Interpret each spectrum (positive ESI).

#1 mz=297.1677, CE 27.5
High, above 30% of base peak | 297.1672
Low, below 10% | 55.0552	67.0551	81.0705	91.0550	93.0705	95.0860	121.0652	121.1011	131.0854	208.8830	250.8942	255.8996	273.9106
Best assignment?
Best ion formula, uncertain: C14H26NaO5+. The call may need more than this one scan. Estimated probability 0.68.
Peak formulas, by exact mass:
  55.0552 C4H7+
  67.0551 C5H7+
  81.0705 C6H9+
  91.0550 C7H7+
  93.0705 C7H9+
  95.0860 C7H11+
  121.0652 C8H9O+ (C6H17NaO4 lost)
  121.1011 C9H13+ (C5H13NaO5 lost)
  131.0854 C10H11+ (C4H15NaO5 lost)
  297.1672 C14H26NaO5+ (precursor)

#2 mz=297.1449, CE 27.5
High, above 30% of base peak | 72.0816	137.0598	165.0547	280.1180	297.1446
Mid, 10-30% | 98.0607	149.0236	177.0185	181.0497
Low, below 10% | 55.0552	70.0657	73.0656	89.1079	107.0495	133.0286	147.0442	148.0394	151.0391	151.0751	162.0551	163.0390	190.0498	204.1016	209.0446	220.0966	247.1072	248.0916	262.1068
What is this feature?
Ion C14H21N2O5+, likely [M+H]+ of C14H20N2O5; structure open. Estimated probability 0.88.
Peak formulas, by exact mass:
  55.0552 C4H7+
  72.0816 C4H10N+
  73.0656 C4H9O+
  98.0607 C5H8NO+ (C9H13NO4 lost)
  137.0598 C8H9O2+ (C6H12N2O3 lost)
  147.0442 C9H7O2+ (C5H14N2O3 lost)
  148.0394 C8H6NO2+ (C6H15NO3 lost)
  149.0236 C8H5O3+ (C6H16N2O2 lost)
  151.0751 C9H11O2+ (C5H10N2O3 lost)
  162.0551 C9H8NO2+ (C5H13NO3 lost)
  163.0390 C9H7O3+ (C5H14N2O2 lost)
  165.0547 C9H9O3+ (C5H12N2O2 lost)
  181.0497 C9H9O4+ (C5H12N2O lost)
  204.1016 C12H14NO2+ (C2H7NO3 lost)
  209.0446 C10H9O5+ (C4H12N2 lost)
  220.0966 C12H14NO3+ (C2H7NO2 lost)
  280.1180 C14H18NO5+ (NH3 lost)
  297.1446 C14H21N2O5+ (precursor)

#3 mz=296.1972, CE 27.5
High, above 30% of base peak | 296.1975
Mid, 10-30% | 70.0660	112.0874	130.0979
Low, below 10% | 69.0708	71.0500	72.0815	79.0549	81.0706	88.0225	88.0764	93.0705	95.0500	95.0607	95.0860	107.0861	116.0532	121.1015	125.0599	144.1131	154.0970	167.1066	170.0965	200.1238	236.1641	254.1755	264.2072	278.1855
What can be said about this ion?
Ion C15H26N3O3+, likely [M+H]+ of C15H25N3O3; structure open. Estimated probability 0.84.
Peak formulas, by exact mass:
  69.0708 C5H9+
  70.0660 C4H8N+
  71.0500 C4H7O+
  72.0815 C4H10N+
  79.0549 C6H7+
  81.0706 C6H9+
  88.0764 C4H10NO+
  93.0705 C7H9+
  95.0500 C6H7O+
  95.0607 C5H7N2+
  95.0860 C7H11+
  107.0861 C8H11+ (C7H15N3O3 lost)
  112.0874 C5H10N3+ (C10H16O3 lost)
  121.1015 C9H13+ (C6H13N3O3 lost)
  125.0599 C7H9O2+ (C8H17N3O lost)
  130.0979 C5H12N3O+ (C10H14O2 lost)
  144.1131 C6H14N3O+ (C9H12O2 lost)
  154.0970 C7H12N3O+ (C8H14O2 lost)
  167.1066 C10H15O2+ (C5H11N3O lost)
  170.0965 C12H12N+ (C3H14N2O3 lost)
  236.1641 C14H22NO2+ (CH4N2O lost)
  254.1755 C14H24NO3+ (CH2N2 lost)
  296.1975 C15H26N3O3+ (precursor)

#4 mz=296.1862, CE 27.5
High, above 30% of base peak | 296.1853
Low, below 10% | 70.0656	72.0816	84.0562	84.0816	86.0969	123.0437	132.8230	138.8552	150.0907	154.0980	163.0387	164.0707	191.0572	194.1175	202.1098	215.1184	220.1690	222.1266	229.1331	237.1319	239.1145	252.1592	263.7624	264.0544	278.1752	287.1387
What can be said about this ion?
Best ion formula, uncertain: C16H26NO4+.

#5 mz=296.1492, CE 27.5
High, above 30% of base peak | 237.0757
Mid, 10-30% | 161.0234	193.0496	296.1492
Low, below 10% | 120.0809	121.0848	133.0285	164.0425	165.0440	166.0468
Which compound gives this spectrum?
[M]+ of C15H22NO5; best candidate, uncertain: COc1cc(C=CC(=O)OCC[N+](C)(C)C)cc(O)c1O. Estimated probability 0.65.
Ranked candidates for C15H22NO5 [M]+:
  COc1cc(C=CC(=O)OCC[N+](C)(C)C)cc(O)c1O: 0.65
  not listed: 0.35
Peak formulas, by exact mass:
  133.0285 C8H5O2+ (C7H17NO3 lost)
  161.0234 C9H5O3+ (C6H17NO2 lost)
  193.0496 C10H9O4+ (C5H13NO lost)
  237.0757 C12H13O5+ (C3H9N lost)
  296.1492 C15H22NO5+ (precursor)

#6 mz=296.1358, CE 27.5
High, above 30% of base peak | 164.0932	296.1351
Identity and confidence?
Tentatively N6,N6-Dimethyladenosine, CN(C)c1ncnc2c1ncn2C1OC(CO)C(O)C1O or a related isomer (C12H17N5O4, [M+H]+). Likely class: Purine nucleosides. Estimated probability 0.53.
Ranked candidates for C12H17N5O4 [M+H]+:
  N6,N6-Dimethyladenosine, CN(C)c1ncnc2c1ncn2C1OC(CO)C(O)C1O: 0.37
  n6-ethyladenosine, CCNc1ncnc2c1ncn2C1OC(CO)C(O)C1O: 0.05
  not listed: 0.58
Peak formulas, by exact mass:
  164.0932 C7H10N5+ (C5H8O4 lost)
  296.1351 C12H18N5O4+ (precursor)

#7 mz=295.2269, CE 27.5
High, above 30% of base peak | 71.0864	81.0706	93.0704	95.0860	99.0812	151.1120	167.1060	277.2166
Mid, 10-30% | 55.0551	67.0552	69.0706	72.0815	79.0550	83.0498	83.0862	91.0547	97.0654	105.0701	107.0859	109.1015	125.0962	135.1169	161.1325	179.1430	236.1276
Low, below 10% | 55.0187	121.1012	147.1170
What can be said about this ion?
Ion C18H31O3+, likely [M+H]+ of C18H30O3; structure open. Estimated probability 0.84.
Peak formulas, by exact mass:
  55.0187 C3H3O+
  55.0551 C4H7+
  67.0552 C5H7+
  69.0706 C5H9+
  71.0864 C5H11+
  79.0550 C6H7+
  81.0706 C6H9+
  83.0498 C5H7O+
  83.0862 C6H11+
  91.0547 C7H7+
  93.0704 C7H9+
  95.0860 C7H11+
  97.0654 C6H9O+ (C12H22O2 lost)
  99.0812 C6H11O+ (C12H20O2 lost)
  105.0701 C8H9+ (C10H22O3 lost)
  107.0859 C8H11+ (C10H20O3 lost)
  109.1015 C8H13+ (C10H18O3 lost)
  121.1012 C9H13+ (C9H18O3 lost)
  125.0962 C8H13O+ (C10H18O2 lost)
  135.1169 C10H15+ (C8H16O3 lost)
  147.1170 C11H15+ (C7H16O3 lost)
  151.1120 C10H15O+ (C8H16O2 lost)
  161.1325 C12H17+ (C6H14O3 lost)
  167.1060 C10H15O2+ (C8H16O lost)
  179.1430 C12H19O+ (C6H12O2 lost)
  277.2166 C18H29O2+ (H2O lost)

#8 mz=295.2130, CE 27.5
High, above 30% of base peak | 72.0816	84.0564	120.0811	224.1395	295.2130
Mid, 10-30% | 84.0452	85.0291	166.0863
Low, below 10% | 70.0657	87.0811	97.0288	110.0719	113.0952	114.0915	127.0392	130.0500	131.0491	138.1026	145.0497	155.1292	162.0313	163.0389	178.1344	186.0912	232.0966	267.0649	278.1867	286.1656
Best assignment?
Best ion formula, uncertain: C15H27N4O2+. Estimated probability 0.81.
Peak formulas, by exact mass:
  70.0657 C4H8N+
  72.0816 C4H10N+
  84.0452 C4H6NO+
  84.0564 C3H6N3+
  85.0291 C4H5O2+
  87.0811 C5H11O+
  97.0288 C5H5O2+ (C10H22N4 lost)
  110.0719 C5H8N3+ (C10H19NO2 lost)
  114.0915 C6H12NO+ (C9H15N3O lost)
  120.0811 C8H10N+ (C7H17N3O2 lost)
  138.1026 C7H12N3+ (C8H15NO2 lost)
  155.1292 C7H15N4+ (C8H12O2 lost)
  166.0863 C9H12NO2+ (C6H15N3 lost)
  178.1344 C10H16N3+ (C5H11NO2 lost)
  224.1395 C11H18N3O2+ (C4H9N lost)
  278.1867 C15H24N3O2+ (NH3 lost)
  295.2130 C15H27N4O2+ (precursor)

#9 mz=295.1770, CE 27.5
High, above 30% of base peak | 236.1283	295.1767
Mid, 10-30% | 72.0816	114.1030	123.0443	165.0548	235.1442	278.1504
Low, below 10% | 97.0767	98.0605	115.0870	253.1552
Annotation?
Ion C14H23N4O3+, likely [M+H]+ of C14H22N4O3; structure open. Estimated probability 0.86.
Ranked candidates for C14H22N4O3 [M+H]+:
  N=C(N)NCCCCNC(=O)CCc1cc(O)cc(O)c1 (in silico): 0.17
  not listed: 0.83
Peak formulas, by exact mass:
  72.0816 C4H10N+
  97.0767 C5H9N2+ (C9H14N2O3 lost)
  114.1030 C5H12N3+ (C9H11NO3 lost)
  115.0870 C5H11N2O+ (C9H12N2O2 lost)
  123.0443 C7H7O2+ (C7H16N4O lost)
  165.0548 C9H9O3+ (C5H14N4 lost)
  235.1442 C13H19N2O2+ (CH4N2O lost)
  236.1283 C13H18NO3+ (CH5N3 lost)
  253.1552 C13H21N2O3+ (CH2N2 lost)
  278.1504 C14H20N3O3+ (NH3 lost)
  295.1767 C14H23N4O3+ (precursor)

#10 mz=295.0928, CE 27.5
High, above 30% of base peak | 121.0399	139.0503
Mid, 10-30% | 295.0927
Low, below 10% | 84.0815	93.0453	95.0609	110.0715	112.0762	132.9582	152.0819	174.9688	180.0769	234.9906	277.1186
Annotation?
Ion C13H15N2O6+, likely [M+H]+ of C13H14N2O6; structure open. Estimated probability 0.72.
Peak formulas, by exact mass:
  84.0815 C5H10N+
  93.0453 C5H5N2+
  121.0399 C6H5N2O+ (C7H10O5 lost)
  139.0503 C6H7N2O2+ (C7H8O4 lost)
  295.0927 C13H15N2O6+ (precursor)

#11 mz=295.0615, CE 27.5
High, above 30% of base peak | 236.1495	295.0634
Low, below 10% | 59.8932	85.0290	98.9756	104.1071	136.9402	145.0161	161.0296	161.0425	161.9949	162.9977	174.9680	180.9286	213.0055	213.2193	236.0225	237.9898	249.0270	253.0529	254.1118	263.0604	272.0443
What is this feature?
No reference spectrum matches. No confident formula. By mass alone: 104.1071 C5H14NO+, 85.0290 C4H5O2+. Often a marker: 104.1071 (choline); isomers are possible.

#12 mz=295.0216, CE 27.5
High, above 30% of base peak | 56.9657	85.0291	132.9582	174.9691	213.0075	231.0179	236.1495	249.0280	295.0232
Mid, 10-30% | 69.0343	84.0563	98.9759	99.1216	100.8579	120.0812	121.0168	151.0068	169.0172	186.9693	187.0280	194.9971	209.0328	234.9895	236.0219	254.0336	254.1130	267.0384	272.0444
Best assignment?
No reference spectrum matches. No confident formula. By mass alone: 85.0291 C4H5O2+.

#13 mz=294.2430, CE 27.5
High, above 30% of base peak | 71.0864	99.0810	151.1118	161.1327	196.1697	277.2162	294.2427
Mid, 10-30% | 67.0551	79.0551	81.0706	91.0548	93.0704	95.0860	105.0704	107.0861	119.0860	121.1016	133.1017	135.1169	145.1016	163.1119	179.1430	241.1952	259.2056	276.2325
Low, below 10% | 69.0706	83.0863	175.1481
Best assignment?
A weak lead: FA 18:3;O amide, C18H31NO2, [M+H]+. Estimated probability 0.52.
Peak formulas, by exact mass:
  67.0551 C5H7+
  69.0706 C5H9+
  71.0864 C5H11+
  79.0551 C6H7+
  81.0706 C6H9+
  83.0863 C6H11+
  91.0548 C7H7+
  93.0704 C7H9+
  95.0860 C7H11+ (C11H21NO2 lost)
  99.0810 C6H11O+ (C12H21NO lost)
  105.0704 C8H9+ (C10H23NO2 lost)
  107.0861 C8H11+ (C10H21NO2 lost)
  119.0860 C9H11+ (C9H21NO2 lost)
  121.1016 C9H13+ (C9H19NO2 lost)
  133.1017 C10H13+ (C8H19NO2 lost)
  135.1169 C10H15+ (C8H17NO2 lost)
  145.1016 C11H13+ (C7H19NO2 lost)
  151.1118 C10H15O+ (C8H17NO lost)
  161.1327 C12H17+ (C6H15NO2 lost)
  163.1119 C11H15O+ (C7H17NO lost)
  175.1481 C13H19+ (C5H13NO2 lost)
  179.1430 C12H19O+ (C6H13NO lost)
  196.1697 C12H22NO+ (C6H10O lost)
  241.1952 C18H25+ (2 H2O + NH3 lost)
  259.2056 C18H27O+ (H2O + NH3 lost)
  276.2325 C18H30NO+ (H2O lost)
  277.2162 C18H29O2+ (NH3 lost)
  294.2427 C18H32NO2+ (precursor)

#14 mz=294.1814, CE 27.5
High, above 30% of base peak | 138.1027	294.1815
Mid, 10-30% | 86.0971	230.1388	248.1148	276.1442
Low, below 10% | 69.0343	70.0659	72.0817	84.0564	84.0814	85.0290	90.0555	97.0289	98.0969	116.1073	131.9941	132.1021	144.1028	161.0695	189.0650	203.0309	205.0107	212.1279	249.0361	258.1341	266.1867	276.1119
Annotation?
Best ion formula, uncertain: C15H24N3O3+. Estimated probability 0.59.
Peak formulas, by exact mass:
  70.0659 C4H8N+
  72.0817 C4H10N+
  84.0564 C3H6N3+
  84.0814 C5H10N+
  85.0290 C4H5O2+
  86.0971 C5H12N+
  90.0555 C3H8NO2+
  97.0289 C5H5O2+ (C10H19N3O lost)
  98.0969 C6H12N+ (C9H12N2O3 lost)
  132.1021 C6H14NO2+ (C9H10N2O lost)
  138.1027 C7H12N3+ (C8H12O3 lost)
  144.1028 C7H14NO2+ (C8H10N2O lost)
  212.1279 C11H18NO3+ (C4H6N2 lost)
  266.1867 C14H24N3O2+ (CO lost)
  294.1815 C15H24N3O3+ (precursor)

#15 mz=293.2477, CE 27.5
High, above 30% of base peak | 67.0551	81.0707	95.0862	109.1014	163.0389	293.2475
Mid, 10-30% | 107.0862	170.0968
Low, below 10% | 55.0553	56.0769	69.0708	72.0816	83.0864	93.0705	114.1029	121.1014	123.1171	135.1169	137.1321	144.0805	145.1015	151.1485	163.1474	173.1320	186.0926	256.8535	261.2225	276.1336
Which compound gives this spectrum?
A weak lead: FA 18:3 methyl ester, C19H32O2, [M+H]+. Estimated probability 0.52.
Peak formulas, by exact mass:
  55.0553 C4H7+
  67.0551 C5H7+
  69.0708 C5H9+
  81.0707 C6H9+
  83.0864 C6H11+
  93.0705 C7H9+
  95.0862 C7H11+ (C12H22O2 lost)
  107.0862 C8H11+ (C11H22O2 lost)
  109.1014 C8H13+ (C11H20O2 lost)
  121.1014 C9H13+ (C10H20O2 lost)
  123.1171 C9H15+ (C10H18O2 lost)
  135.1169 C10H15+ (C9H18O2 lost)
  137.1321 C10H17+ (C9H16O2 lost)
  145.1015 C11H13+ (C8H20O2 lost)
  151.1485 C11H19+ (C8H14O2 lost)
  261.2225 C18H29O+ (CH4O lost)
  293.2475 C19H33O2+ (precursor)

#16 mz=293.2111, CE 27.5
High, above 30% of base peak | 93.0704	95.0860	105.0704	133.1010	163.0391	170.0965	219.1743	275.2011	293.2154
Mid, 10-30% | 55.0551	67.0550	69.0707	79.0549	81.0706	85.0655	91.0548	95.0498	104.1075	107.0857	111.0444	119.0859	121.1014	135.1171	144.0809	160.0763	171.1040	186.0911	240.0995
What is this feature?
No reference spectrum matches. No confident formula. Neutral losses: H2O to 275.2011. By mass alone: 135.1171 C10H15+, 133.1010 C10H13+, 121.1014 C9H13+, 119.0859 C9H11+, 111.0444 C6H7O2+, 107.0857 C8H11+, 105.0704 C8H9+, 104.1075 C5H14NO+, 95.0860 C7H11+, 95.0498 C6H7O+, 93.0704 C7H9+, 91.0548 C7H7+, 85.0655 C5H9O+, 81.0706 C6H9+, 79.0549 C6H7+. Often a marker: 91.0548 (benzyl or tropylium); isomers are possible.

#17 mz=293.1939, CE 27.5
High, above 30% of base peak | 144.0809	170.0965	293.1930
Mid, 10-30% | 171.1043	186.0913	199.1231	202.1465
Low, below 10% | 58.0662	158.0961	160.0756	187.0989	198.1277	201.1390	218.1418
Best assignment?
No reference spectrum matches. No confident formula.

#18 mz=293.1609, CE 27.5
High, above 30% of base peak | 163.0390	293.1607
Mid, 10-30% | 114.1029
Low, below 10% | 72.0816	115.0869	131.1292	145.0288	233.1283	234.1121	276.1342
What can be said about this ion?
[M+H]+ of C14H20N4O3; best candidate, uncertain: Caffeoylagmatine, NC(N)=NCCCCNC(=O)C=Cc1ccc(O)c(O)c1. Likely class: Cinnamic acids and derivatives. Estimated probability 0.54.
Ranked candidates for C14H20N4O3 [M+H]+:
  Caffeoylagmatine, NC(N)=NCCCCNC(=O)C=Cc1ccc(O)c(O)c1: 0.54
  NCCCCN=C(N)NC(=O)C=Cc1ccc(O)c(O)c1: 0.04
  not listed: 0.42
Peak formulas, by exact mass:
  72.0816 C4H10N+
  114.1029 C5H12N3+ (C9H9NO3 lost)
  115.0869 C5H11N2O+ (C9H10N2O2 lost)
  163.0390 C9H7O3+ (C5H14N4 lost)
  233.1283 C13H17N2O2+ (CH4N2O lost)
  234.1121 C13H16NO3+ (CH5N3 lost)
  276.1342 C14H18N3O3+ (NH3 lost)
  293.1607 C14H21N4O3+ (precursor)

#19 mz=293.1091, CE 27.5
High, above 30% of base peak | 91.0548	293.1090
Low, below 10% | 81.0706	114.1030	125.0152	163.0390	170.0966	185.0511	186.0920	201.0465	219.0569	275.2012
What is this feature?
[M+H]+ of C19H17OP, probably Benzyldiphenylphosphine oxide, O=P(Cc1ccccc1)(c1ccccc1)c1ccccc1.

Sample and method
Species named by the depositors: Selaginella moellendorffii
MS platform: Q Exactive
Data set: Reference metabolome of Selaginella moellendorffii, several tissues, redundant spectra removed
